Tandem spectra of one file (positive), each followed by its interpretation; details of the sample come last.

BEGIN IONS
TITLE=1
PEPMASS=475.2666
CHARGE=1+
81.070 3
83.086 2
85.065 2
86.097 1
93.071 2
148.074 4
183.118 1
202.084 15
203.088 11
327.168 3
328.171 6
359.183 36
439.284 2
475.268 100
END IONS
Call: Likely formula C25H40O7 ([M+Na]+, ion C25H40NaO7+). Estimated probability 0.71. Retention 4.0 min.
Candidates for C25H40O7 [M+Na]+, with the chance of each: 0.19 CCC(C)(C)C(=O)OC1CC(CO)C=C2C=CC(C)C(CCC(O)CC(O)CC(=O)O)C21; 0.14 CCC(C)(C)C(=O)OC1CC(C)C(O)C2=CC(O)C(C)C(CCC3CC(O)CC(=O)O3)C21; 0.06 CCC(C)(C)C(=O)OC1CC(C(=O)O)CC2CCC(C)C(CCC3CC(O)CC(=O)O3)C21; 0.05 CCC(C)(C)C(=O)OC1CC(C)CC2=CC(=O)C(C)C(CCC(O)CC(O)CC(=O)O)C21; 0.56 other
Fragment ions: 81.070 C6H9+; 83.086 C6H11+; 85.065 C5H9O+; 93.071 C7H9+; 183.118 C14H15+; 359.183 C19H28NaO5+; 475.268 C25H40NaO7+ (precursor)

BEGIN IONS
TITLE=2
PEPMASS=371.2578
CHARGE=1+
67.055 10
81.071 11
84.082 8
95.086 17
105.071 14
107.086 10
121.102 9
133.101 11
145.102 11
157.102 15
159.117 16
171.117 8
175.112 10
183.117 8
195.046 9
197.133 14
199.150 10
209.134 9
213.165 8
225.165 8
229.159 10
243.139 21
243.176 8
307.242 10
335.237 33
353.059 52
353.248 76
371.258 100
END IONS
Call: Neutral losses: H2O to 353.248, 2 H2O to 335.237, CH2O2 + H2O to 307.242. By mass alone: 171.117 C13H15+, 159.117 C12H15+, 133.101 C10H13+, 121.102 C9H13+, 107.086 C8H11+, 105.071 C8H9+, 95.086 C7H11+. No formula scored well. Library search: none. Retention 4.0 min.

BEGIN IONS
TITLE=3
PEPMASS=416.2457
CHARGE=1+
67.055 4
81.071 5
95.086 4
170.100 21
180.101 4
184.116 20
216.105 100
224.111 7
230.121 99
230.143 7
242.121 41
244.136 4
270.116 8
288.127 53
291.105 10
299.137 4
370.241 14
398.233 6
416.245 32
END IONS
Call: Neutral losses: CH2O2 to 370.241. Candidate ion formulas, none certain: C21H38NO5S+, score 0.63. If right, neutral C21H37NO5S, [M+H]+. Assuming C21H38NO5S+: assigned ions: 370.241 C20H36NO3S+, 288.127 C13H22NO4S+, 270.116 C13H20NO3S+, 242.121 C12H20NO2S+, 230.121 C11H20NO2S+, 224.111 C12H18NOS+, 216.105 C10H18NO2S+, 184.116 C10H18NS+, 180.101 C10H14NO2+, 170.100 C9H16NS+, 95.086 C7H11+, 81.071 C6H9+, 67.055 C5H7+. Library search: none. Retention 4.0 min.

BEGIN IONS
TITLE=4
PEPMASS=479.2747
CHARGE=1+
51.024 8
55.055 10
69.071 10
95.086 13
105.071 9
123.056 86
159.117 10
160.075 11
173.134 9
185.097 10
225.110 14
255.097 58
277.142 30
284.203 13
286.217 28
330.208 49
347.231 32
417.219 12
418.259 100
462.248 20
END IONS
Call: Ion formula probably C25H39N2O7+. Estimated probability 0.71. Retention 4.1 min.
Fragment ions: 51.024 C4H3+; 55.055 C4H7+; 69.071 C5H9+; 95.086 C7H11+; 123.056 C6H7N2O+; 159.117 C12H15+; 160.075 C10H10NO+; 173.134 C13H17+; 185.097 C13H13O+; 255.097 C11H15N2O5+; 286.217 C19H28NO+; 330.208 C20H28NO3+; 418.259 C24H36NO5+ (loss of CH3NO2); 462.248 C25H36NO7+ (loss of NH3)

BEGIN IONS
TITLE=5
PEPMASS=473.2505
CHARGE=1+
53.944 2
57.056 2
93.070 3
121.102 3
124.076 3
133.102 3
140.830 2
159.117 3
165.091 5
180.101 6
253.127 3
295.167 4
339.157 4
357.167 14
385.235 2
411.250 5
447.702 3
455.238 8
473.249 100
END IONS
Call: Ion formula probably C25H38NaO7+. Estimated probability 0.56. Retention 4.1 min.
Candidates for C25H38O7 [M+Na]+, with the chance of each: 0.08 CCC(C)(C)C(=O)OC1CC(C)(O)C=C2C(O)=CC(C)C(CCC3CC(O)CC(=O)O3)C21; 0.03 CCC(C)(C)C(=O)OC1CC(CO)C2OC23C=CC(C)C(CCC2CC(O)CC(=O)O2)C13 (in silico); 0.89 other
Fragment ions: 93.070 C7H9+; 121.102 C9H13+; 133.102 C10H13+; 159.117 C12H15+; 165.091 C10H13O2+; 295.167 C18H24NaO2+; 339.157 C19H24NaO4+; 357.167 C19H26NaO5+; 385.235 C22H34NaO4+ (loss of C3H4O3); 411.250 C24H36NaO4+ (loss of CH2O3); 473.249 C25H38NaO7+ (precursor)

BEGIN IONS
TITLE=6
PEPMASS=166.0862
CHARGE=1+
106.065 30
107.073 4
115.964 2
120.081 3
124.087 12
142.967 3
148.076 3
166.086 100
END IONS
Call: Likely formula C9H11NO2 ([M+H]+, ion C9H12NO2+). Estimated probability 0.90. Retention 4.1 min.
Candidates for C9H11NO2 [M+H]+, with the chance of each: 0.21 3-(3-aminophenyl)propanoic acid, Nc1cccc(CCC(=O)O)c1; 0.04 3-(4-Aminophenyl)propionic acid, Nc1ccc(CCC(=O)O)cc1; 0.75 other
Fragment ions: 106.065 C7H8N+ (loss of C2H4O2); 107.073 C7H9N+•; 120.081 C8H10N+ (loss of CH2O2); 148.076 C9H10NO+ (loss of H2O); 166.086 C9H12NO2+ (precursor)

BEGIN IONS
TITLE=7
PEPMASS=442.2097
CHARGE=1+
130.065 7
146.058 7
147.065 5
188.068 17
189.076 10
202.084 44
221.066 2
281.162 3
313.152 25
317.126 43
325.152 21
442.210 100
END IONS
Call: Likely formula C25H29N3O3 ([M+Na]+, ion C25H29N3NaO3+). Estimated probability 0.78. Retention 4.1 min.
Fragment ions: 130.065 C9H8N+; 146.058 C7H9NNaO+; 188.068 C9H11NNaO2+; 189.076 C9H12NNaO2+•; 202.084 C10H13NNaO2+; 281.162 C16H22N2NaO+; 313.152 C16H22N2NaO3+; 317.126 C18H18N2NaO2+; 325.152 C17H22N2NaO3+; 442.210 C25H29N3NaO3+ (precursor)

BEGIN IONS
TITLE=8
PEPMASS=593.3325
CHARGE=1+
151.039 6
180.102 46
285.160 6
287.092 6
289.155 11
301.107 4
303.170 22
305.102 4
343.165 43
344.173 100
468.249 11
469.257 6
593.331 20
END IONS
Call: Tentatively Urobilinogen, CCC1=C(C)C(Cc2[nH]c(Cc3[nH]c(CC4NC(=O)C(C)=C4CC)c(C)c3CCC(=O)O)c(CCC(=O)O)c2C)NC1=O (C33H44N4O6, [M+H]+). Class: Tetrapyrroles and derivatives. Estimated probability 0.59. Retention 4.1 min.
Candidates for C33H44N4O6 [M+H]+, with the chance of each: 0.59 Urobilinogen, CCC1=C(C)C(Cc2[nH]c(Cc3[nH]c(CC4NC(=O)C(C)=C4CC)c(C)c3CCC(=O)O)c(CCC(=O)O)c2C)NC1=O; 0.05 CCC=C(C)C(Cc1[nH]c(C=C2N=C(CC3NC(=O)C(C)=C3CC)C(C)=C2CCC(=O)O)c(CCC(=O)O)c1C)NC=O; 0.36 other
Fragment ions: 151.039 C8H7O3+; 180.102 C10H14NO2+; 285.160 C17H21N2O2+; 287.092 C16H15O5+; 289.155 C16H21N2O3+; 301.107 C17H17O5+; 303.170 C17H23N2O3+; 305.102 C16H17O6+; 343.165 C19H23N2O4+; 344.173 C19H24N2O4+•; 468.249 C26H34N3O5+; 593.331 C33H45N4O6+ (precursor)

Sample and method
Source: Homo sapiens
Instrument: Q Exactive
Material: feces
Treatment: anti-inflammatory diet
Method: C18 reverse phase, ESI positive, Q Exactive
Time: visit T1
Extract: methanol-water (1:1)
Clinical group: rheumatoid arthritis
Title: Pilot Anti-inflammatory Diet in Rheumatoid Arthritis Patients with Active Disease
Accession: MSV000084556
